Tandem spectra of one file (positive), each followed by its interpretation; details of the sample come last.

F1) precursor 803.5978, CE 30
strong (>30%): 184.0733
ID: Probably PC 36:2;O, C44H84NO9P, as [M+H]+. The selected precursor is its M+1 isotope peak. Estimated probability 0.85. The spectrum may be mixed. tR 490 s.

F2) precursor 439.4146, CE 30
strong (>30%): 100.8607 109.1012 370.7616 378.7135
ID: Tentative composition C28H55O3+. This ion alone may not settle the call. Some main peaks are unassigned, so the spectrum may be mixed. tR 495 s.

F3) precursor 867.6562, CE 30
strong (>30%): 184.0729 [C5H15NO4P+]
medium (5-30%): 99.8040 196.4039 624.4720 [C36H67NO5P+]
ID: Tentative composition C49H92N2O8P+. tR 486 s.

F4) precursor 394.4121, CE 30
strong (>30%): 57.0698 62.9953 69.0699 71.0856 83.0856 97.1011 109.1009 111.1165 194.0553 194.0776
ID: Tentative composition C27H53O+. The selected precursor is its M+1 isotope peak. Estimated probability 0.69. tR 495 s.

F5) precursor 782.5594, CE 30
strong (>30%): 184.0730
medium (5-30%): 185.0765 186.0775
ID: A weak lead: PC 36:5, C44H78NO8P, [M+H]+. The selected precursor is its M+2 isotope peak. Estimated probability 0.51. tR 490 s.

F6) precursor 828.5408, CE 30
strong (>30%): 184.0731 [C5H15NO4P+]
medium (5-30%): 146.9814 644.4745 645.4751 [C42H63NO4+•]
ID: Tentatively CCCCCC=CCC1C(=CC2OC2CCCC(=O)OC(COC(=O)CCCCCCCCCCCCCCC)COP(=O)([O-])OCC[N+](C)(C)C)C(=O)CC1O or a related isomer (C44H78NO11P, [M+H]+). Class: Glycerophospholipids. Estimated probability 0.50. The spectrum may be mixed. tR 493 s.
Ranked candidates for C44H78NO11P [M+H]+: CCCCCC=CCC1C(=CC2OC2CCCC(=O)OC(COC(=O)CCCCCCCCCCCCCCC)COP(=O)([O-])OCC[N+](C)(C)C)C(=O)CC1O, p=42% | CCCCCCC=CCCCCCCCC(=O)OCC(COP(=O)([O-])OCC[N+](C)(C)C)OC(=O)CCCC=CCC1C(O)CC(=O)C1C=CC(O)CCCCC, p=4% | CCCCCCC=CCCCCCCCC(=O)OC(COC(=O)CCCC=CCC1C(O)CC(=O)C1C=CC(O)CCCCC)COP(=O)([O-])OCC[N+](C)(C)C, p=4% | none of these, p=50%

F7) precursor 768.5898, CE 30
strong (>30%): 184.0733 [C5H15NO4P+]
medium (5-30%): 185.0765 186.0775
ID: Tentative composition C44H83NO7P+. Estimated probability 0.64. The spectrum may be mixed. tR 487 s.

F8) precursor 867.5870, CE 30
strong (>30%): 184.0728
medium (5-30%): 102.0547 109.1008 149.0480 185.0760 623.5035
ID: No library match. Formula: undetermined. Fragments with one fitting formula: 109.1008 C8H13+, 102.0547 C4H8NO2+. tR 492 s.

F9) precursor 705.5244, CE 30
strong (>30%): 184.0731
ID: Probably PC 30:1, C38H74NO8P, as [M+H]+. The selected precursor is its M+1 isotope peak. Estimated probability 0.83. The spectrum may be mixed. tR 490 s.

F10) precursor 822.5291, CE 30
strong (>30%): 184.0731 [C5H15NO4P+] 339.2911 [C24H37N+•]
medium (5-30%): 86.0959 [C5H12N+] 102.0550 [C4H8NO2+] 107.0859 [C8H11+] 119.0850 [C9H11+] 121.1010 [C9H13+] 135.1186 276.8577 321.1901 [C15H29O7+] 623.5027 [C41H67O4+] 665.6241
ID: A weak lead: PS 39:6, C45H76NO10P, [M+H]+. Estimated probability 0.68. tR 489 s.

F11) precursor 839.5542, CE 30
strong (>30%): 184.0734 [C5H15NO4P+] 623.5027 [C41H67O4+]
medium (5-30%): 95.0857 [C7H11+] 102.0552 [C4H8NO2+] 194.9044 339.2918 743.7134 752.8149
ID: Tentative composition C45H80N2O10P+. This ion alone may not settle the call. Estimated probability 0.69. tR 487 s.

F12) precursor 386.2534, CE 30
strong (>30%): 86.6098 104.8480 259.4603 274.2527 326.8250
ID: Tentative composition C20H36NO6+. Some main peaks are unassigned, so the spectrum may be mixed. The spectrum may be mixed. tR 493 s.

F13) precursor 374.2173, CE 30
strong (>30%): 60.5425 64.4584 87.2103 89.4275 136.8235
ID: Tentative composition C18H32NO7+. A better scan would help confirm this. Some main peaks are unassigned, so the spectrum may be mixed. The spectrum may be mixed. tR 490 s.

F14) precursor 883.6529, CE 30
strong (>30%): 184.0731 [C5H15NO4P+]
medium (5-30%): 184.0931 204.1316 300.0132 301.0126 464.3055 524.3161 715.4028 766.5458 797.8631
weak (<5%): 282.3275
ID: Tentative composition C49H92N2O9P+. The spectrum may be mixed. tR 486 s.

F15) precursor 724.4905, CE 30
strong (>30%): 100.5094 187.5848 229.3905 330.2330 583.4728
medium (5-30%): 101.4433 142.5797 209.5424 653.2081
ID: Likely formula C40H70NO8P ([M+H]+, ion C40H71NO8P+). Some main peaks are unassigned, so the spectrum may be mixed. tR 490 s.

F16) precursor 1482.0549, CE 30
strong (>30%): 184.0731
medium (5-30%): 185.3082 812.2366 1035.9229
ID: Tentative composition C80H152N2NaO16P2+. This ion alone may not settle the call. Estimated probability 0.51. tR 493 s.

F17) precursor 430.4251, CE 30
strong (>30%): 57.0699 [C4H9+] 71.0855 [C5H11+] 71.8770 83.0853 [C6H11+] 85.1011 [C6H13+] 97.1013 [C7H13+] 111.1173 [C8H15+] 396.1937 418.0982
ID: Tentative composition C26H56NO3+. Estimated probability 0.73. The spectrum may be mixed. tR 493 s.

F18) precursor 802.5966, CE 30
strong (>30%): 146.9816 184.0731 [C5H15NO4P+] 619.4691 [C34H68O7P+] 743.4610
medium (5-30%): 86.0963 [C5H12N+] 597.4877 620.4722
ID: Probably PC 36:2;O, C44H84NO9P, as [M+H]+. A better scan would help confirm this. Estimated probability 0.86. The spectrum may be mixed. tR 493 s.

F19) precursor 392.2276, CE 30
strong (>30%): 149.0231 [C8H5O3+] 150.0260
medium (5-30%): 57.0699 [C4H9+] 71.0854 [C5H11+] 88.9216 113.0595 [C6H9O2+] 167.0338 [C8H7O4+] 168.0371 357.7211
ID: Tentative composition C18H34NO8+. This ion alone may not settle the call. Estimated probability 0.68. The spectrum may be mixed. tR 494 s.

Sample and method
Species: Caenorhabditis elegans
MS platform: Thermo Orbitrap ID-X Tribrid
Study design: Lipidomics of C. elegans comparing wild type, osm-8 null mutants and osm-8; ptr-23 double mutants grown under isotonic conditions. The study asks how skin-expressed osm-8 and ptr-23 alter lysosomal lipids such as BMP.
Genotype: wild type
Method: positive mode lipidomics, C18
Material: whole worms (day 1 adults)
Time: day 1 adult
Medium: NGM plates with OP50, 51 mM NaCl
Project: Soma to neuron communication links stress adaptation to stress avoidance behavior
